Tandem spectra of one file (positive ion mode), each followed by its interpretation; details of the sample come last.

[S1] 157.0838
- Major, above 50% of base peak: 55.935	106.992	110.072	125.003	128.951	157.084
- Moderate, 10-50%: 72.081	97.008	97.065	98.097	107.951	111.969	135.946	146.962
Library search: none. No confident formula. Low-mass fragments fit 110.072 C5H8N3+. Eluted at 0.7 min.

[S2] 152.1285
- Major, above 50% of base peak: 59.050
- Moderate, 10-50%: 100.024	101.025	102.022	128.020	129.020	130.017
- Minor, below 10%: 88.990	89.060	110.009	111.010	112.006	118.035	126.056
Ion C6H18NO3+, likely [M+NH4]+ of C6H14O3; structure open. Much of the strong signal is not assigned to this ion. Eluted at 0.7 min.

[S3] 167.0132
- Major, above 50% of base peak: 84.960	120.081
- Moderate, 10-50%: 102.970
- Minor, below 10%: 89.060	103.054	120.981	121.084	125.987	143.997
Reads as calcium adduct ion (CaC5H7N2O2+). Eluted at 0.7 min.

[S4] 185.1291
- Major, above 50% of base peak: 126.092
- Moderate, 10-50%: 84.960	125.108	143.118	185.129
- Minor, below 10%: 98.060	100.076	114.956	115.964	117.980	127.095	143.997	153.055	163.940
[M+H]+ of C9H16N2O2; best candidate, uncertain: N-[3-(2-oxopyrrolidin-1-yl)propyl]acetamide, CC(=O)NCCCN1CCCC1=O. Eluted at 0.7 min.
Assigned peaks: 185.129 = C9H17N2O2+ (precursor); 143.118 = C7H15N2O+ loss of C2H2O; 126.092 = C7H12NO+ loss of C2H5NO; 125.108 = C7H13N2+ loss of C2H4O2; 100.076 = C5H10NO+ loss of C4H7NO; 98.060 = C5H8NO+ loss of C4H9NO
Structure candidates for C9H16N2O2 [M+H]+, most likely first: N-[3-(2-oxopyrrolidin-1-yl)propyl]acetamide, CC(=O)NCCCN1CCCC1=O: 0.51; something else: 0.49

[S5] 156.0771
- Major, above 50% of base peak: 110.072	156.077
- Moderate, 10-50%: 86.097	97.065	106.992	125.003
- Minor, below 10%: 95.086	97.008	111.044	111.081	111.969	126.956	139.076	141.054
[M+H]+ of C6H9N3O2; best candidate, uncertain: histidine, NC(Cc1c[nH]cn1)C(=O)O. Eluted at 0.7 min.

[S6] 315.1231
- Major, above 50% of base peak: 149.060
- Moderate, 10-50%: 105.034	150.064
[M+H]+ of C18H18O5; best candidate, uncertain: Diethylene glycol dibenzoate, O=C(OCCOCCOC(=O)c1ccccc1)c1ccccc1. Eluted at 0.7 min.
Assigned peaks: 149.060 = C9H9O2+ loss of C9H10O3; 105.034 = C7H5O+
Structure candidates for C18H18O5 [M+H]+, most likely first: Diethylene glycol dibenzoate, O=C(OCCOCCOC(=O)c1ccccc1)c1ccccc1: 0.68; something else: 0.32

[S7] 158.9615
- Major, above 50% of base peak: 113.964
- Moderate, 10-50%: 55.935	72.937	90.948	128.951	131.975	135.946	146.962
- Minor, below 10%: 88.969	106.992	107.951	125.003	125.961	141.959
Likely inorganic or metal-containing ion. Eluted at 0.7 min.

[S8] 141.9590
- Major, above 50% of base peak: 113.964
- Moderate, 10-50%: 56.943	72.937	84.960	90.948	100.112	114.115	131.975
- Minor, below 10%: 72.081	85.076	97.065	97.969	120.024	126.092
Likely inorganic or metal-containing ion. Eluted at 0.7 min.

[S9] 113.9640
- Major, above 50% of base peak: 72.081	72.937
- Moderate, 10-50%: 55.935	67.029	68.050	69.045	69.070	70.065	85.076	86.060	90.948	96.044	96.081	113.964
Reads as iron adduct ion (FeC2H4NO+). This scan alone may not settle the call. Eluted at 0.8 min.

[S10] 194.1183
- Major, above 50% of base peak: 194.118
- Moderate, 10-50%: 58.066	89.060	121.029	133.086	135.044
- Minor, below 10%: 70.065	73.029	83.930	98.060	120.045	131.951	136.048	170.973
Ion formula probably C11H16NO2+. Eluted at 0.8 min.
Assigned peaks: 194.118 = C11H16NO2+ (precursor); 135.044 = C8H7O2+ loss of C3H9N; 121.029 = C7H5O2+ loss of C4H11N; 120.045 = C7H6NO+ loss of C4H10O; 98.060 = C5H8NO+ loss of C6H8O; 73.029 = C3H5O2+ loss of C8H11N; 70.065 = C4H8N+ loss of C7H8O2; 58.066 = C3H8N+ loss of C8H8O2
Structure candidates for C11H16NO2 [M]+, most likely first: (3-carboxyphenyl)methyl-trimethylazanium, C[N+](C)(C)Cc1cccc(C(=O)O)c1: 0.39; (4-carboxyphenyl)methyl-trimethylazanium, C[N+](C)(C)Cc1ccc(C(=O)O)cc1: 0.05; something else: 0.56

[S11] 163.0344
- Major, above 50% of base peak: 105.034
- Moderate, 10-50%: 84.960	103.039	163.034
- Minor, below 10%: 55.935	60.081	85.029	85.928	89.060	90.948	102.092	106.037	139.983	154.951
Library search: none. No confident formula. Low-mass fragments fit 85.029 C4H5O2+. Eluted at 0.8 min.

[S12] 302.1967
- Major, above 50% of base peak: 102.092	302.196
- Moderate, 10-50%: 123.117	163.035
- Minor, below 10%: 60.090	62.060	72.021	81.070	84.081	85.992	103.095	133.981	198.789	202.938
[M+H]+ of C15H27NO5; best candidate, uncertain: CC1(C)CC(OC(=O)CCC(=O)O)CC(C)(C)N1CCO. Eluted at 0.8 min.
Assigned peaks: 302.196 = C15H28NO5+ (precursor); 123.117 = C9H15+ loss of C6H13NO5; 102.092 = C5H12NO+; 84.081 = C5H10N+; 81.070 = C6H9+; 62.060 = C2H8NO+
Structure candidates for C15H27NO5 [M+H]+, most likely first: CC1(C)CC(OC(=O)CCC(=O)O)CC(C)(C)N1CCO: 0.62; CC1(C)CC(O)CC(C)(C)N1CCOC(=O)CCC(=O)O: 0.05; CCON1C(C)(C)CC(OC(=O)CCC(=O)O)CC1(C)C: 0.04; CC(O)N1C(C)(C)CC(OC(=O)CCC(=O)O)CC1(C)C: 0.03; something else: 0.26

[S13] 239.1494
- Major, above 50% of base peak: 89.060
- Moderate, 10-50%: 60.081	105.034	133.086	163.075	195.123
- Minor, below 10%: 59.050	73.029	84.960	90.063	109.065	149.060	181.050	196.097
[M+H]+ of C10H22O6; a weak lead is pentaethylene glycol, OCCOCCOCCOCCOCCO or something close to it. This scan alone may not settle the call. Eluted at 1.0 min.
Assigned peaks: 195.123 = C8H19O5+ loss of C2H4O; 133.086 = C6H13O3+ loss of C4H10O3; 109.065 = C7H9O+ loss of C3H14O5; 105.034 = C7H5O+ loss of C3H18O5; 89.060 = C4H9O2+ loss of C6H14O4; 73.029 = C3H5O2+ loss of C7H18O4; 59.050 = C3H7O+ loss of C7H16O5
Structure candidates for C10H22O6 [M+H]+, most likely first: pentaethylene glycol, OCCOCCOCCOCCOCCO: 0.42; something else: 0.58

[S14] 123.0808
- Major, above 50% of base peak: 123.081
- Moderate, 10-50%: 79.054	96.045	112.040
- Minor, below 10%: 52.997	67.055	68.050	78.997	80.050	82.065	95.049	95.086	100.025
The ion is C8H11O+. This scan alone may not settle the call. Eluted at 1.0 min.

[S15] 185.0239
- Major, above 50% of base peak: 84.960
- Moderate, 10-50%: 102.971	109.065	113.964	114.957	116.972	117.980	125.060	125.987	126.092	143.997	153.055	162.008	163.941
Likely inorganic or metal-containing ion. Eluted at 1.0 min.

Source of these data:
Organism or sample type: Homo sapiens
Instrument: Q Exactive
Material: serum
Study: U19 T1000 Serum Untargeted Metabolomics
Repository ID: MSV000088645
